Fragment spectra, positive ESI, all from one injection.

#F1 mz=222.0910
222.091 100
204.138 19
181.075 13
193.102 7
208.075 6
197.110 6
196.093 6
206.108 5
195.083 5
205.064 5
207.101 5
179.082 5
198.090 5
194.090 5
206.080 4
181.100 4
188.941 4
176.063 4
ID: Losses from the precursor: NH3 to 205.064. No formula scored well. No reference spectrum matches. Retention 334 s.

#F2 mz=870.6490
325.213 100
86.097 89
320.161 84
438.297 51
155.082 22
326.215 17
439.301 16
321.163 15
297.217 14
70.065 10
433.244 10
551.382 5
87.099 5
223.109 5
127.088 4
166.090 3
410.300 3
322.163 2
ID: Fragments with one fitting formula: 155.082 C7H11N2O2+, 86.097 C5H12N+, 70.065 C4H8N+. No formula scored well. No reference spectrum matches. Retention 331 s.

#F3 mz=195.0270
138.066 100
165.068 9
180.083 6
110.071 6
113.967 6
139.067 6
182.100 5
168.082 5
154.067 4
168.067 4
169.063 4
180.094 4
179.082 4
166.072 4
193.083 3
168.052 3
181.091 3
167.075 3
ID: No formula scored well. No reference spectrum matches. Retention 336 s.

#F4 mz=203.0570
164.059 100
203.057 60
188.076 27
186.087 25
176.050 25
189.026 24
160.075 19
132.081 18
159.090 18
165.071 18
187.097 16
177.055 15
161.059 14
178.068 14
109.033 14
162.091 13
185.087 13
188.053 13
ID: Fragments with one fitting formula: 132.081 C9H10N+. No formula scored well. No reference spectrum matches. Retention 337 s.

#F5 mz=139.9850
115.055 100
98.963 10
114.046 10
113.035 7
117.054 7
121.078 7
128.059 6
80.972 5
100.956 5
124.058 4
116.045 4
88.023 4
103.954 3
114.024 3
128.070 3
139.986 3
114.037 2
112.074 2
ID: No formula scored well. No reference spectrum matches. Retention 332 s.

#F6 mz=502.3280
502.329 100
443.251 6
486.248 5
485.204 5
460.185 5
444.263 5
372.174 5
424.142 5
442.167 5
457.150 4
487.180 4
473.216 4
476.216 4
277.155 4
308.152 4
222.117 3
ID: Best ion formula, uncertain: C26H49NO6P+. A better scan would help confirm this. Retention 341 s.

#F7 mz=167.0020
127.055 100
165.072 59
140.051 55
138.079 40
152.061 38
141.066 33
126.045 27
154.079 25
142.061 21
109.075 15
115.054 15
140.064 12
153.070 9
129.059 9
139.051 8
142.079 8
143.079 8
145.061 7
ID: No formula scored well. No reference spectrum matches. Retention 332 s.

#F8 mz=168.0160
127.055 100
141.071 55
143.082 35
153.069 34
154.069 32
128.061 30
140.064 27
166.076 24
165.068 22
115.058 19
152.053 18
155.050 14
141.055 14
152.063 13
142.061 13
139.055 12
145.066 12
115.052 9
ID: No formula scored well. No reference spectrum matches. Retention 322 s.

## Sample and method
Organism or sample type: Lecanicillium psalliotae
Instrument: Xevo TQ MS
Sample: strain: H35; medium: coffee
Dataset: L psaliote H35 pure compared on three substrates
